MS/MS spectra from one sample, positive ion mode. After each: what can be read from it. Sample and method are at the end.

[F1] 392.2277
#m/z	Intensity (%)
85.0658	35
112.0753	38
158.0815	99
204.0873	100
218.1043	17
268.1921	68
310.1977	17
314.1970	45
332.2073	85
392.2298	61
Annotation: Neutral losses: C2H4O2 to 332.2073. C18H34NO8+; most likely C18H33NO8 as [M+H]+. No structure assigned. A better scan would help confirm this. tR 176 s.

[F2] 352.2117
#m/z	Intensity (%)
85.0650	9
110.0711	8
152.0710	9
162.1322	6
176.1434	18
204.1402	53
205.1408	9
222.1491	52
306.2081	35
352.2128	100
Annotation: Neutral losses: CH2O2 to 306.2081. Ion formula probably C19H30NO5+. tR 183 s.

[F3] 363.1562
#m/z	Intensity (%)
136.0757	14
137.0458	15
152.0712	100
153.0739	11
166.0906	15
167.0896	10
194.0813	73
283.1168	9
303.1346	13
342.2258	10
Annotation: Neutral losses: C2H4O2 to 303.1346. C18H23N2O6+; most likely C18H22N2O6 as [M+H]+. No structure assigned. A better scan would help confirm this. tR 194 s.

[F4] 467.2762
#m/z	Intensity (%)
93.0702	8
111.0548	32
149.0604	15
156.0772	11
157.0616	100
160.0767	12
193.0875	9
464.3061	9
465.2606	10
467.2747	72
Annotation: Ion formula probably C24H39N2O7+. tR 247 s.

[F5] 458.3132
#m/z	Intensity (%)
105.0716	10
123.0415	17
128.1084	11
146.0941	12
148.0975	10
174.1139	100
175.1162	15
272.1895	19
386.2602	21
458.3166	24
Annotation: Low-mass fragments fit 148.0975 C6H14NO3+. Formula: undetermined. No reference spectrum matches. tR 252 s.

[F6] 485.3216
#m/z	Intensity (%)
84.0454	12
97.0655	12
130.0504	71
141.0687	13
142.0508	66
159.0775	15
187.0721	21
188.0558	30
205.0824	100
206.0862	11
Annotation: Tentatively O=CCCCCCCCCCCCCCCCCC(=O)NC(CCC(=O)NCC(=O)O)C(=O)O or a related isomer (C25H44N2O7, [M+H]+). tR 339 s.
Chance of each structure for C25H44N2O7 [M+H]+: O=CCCCCCCCCCCCCCCCCC(=O)NC(CCC(=O)NCC(=O)O)C(=O)O, p=0.40; something else, p=0.60

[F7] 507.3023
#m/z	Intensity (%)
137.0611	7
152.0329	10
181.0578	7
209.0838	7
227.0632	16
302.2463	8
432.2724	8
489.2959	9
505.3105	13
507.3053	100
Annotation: Neutral losses: H2O to 489.2959, C2H5NO2 to 432.2724. C25H44N2NaO7+; most likely C25H44N2O7 as [M+Na]+. No structure assigned. Class: Carboxylic acids and derivatives. A better scan would help confirm this. tR 342 s.
Chance of each structure for C25H44N2O7 [M+Na]+: O=CCCCCCCCCCCCCCCCCC(=O)NC(CCC(=O)NCC(=O)O)C(=O)O, p=0.35; something else, p=0.65

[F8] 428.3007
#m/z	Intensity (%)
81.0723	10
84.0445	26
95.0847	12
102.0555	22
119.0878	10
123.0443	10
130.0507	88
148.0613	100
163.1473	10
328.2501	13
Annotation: C23H42NO6+; most likely C23H41NO6 as [M+H]+. No structure assigned. Class: Carboxylic acids and derivatives. tR 360 s.

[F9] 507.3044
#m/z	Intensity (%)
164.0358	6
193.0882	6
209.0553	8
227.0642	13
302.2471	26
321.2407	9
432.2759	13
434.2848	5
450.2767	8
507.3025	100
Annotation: Neutral losses: C2H5NO2 to 432.2759. C25H44N2NaO7+; most likely C25H44N2O7 as [M+Na]+. No structure assigned. A better scan would help confirm this. tR 364 s.
Chance of each structure for C25H44N2O7 [M+Na]+: O=CCCCCCCCCCCCCCCCCC(=O)NC(CCC(=O)NCC(=O)O)C(=O)O, p=0.39; something else, p=0.61

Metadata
Organism or sample type: Ceratotherium simum simum
Mass spectrometer: maXis
Preparation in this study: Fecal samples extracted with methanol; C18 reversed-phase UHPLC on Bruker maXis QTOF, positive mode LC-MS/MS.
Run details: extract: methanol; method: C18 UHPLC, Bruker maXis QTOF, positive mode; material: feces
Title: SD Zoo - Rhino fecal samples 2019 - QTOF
